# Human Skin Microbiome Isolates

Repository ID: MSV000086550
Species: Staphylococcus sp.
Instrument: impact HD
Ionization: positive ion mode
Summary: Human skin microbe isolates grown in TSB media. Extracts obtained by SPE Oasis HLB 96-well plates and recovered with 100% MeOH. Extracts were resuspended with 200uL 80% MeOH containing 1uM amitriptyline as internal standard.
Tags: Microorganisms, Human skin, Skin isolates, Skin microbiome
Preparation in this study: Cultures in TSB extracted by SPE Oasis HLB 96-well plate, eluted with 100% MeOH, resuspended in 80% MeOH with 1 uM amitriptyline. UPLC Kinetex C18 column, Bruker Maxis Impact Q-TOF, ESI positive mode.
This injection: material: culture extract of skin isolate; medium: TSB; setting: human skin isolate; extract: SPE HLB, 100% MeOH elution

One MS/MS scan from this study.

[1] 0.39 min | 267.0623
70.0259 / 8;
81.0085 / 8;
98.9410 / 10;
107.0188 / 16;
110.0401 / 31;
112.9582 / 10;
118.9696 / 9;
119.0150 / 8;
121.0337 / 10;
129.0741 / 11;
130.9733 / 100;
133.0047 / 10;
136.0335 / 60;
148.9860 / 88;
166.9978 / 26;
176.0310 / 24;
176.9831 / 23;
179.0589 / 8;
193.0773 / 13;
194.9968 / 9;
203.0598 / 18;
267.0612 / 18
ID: No confident formula. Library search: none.
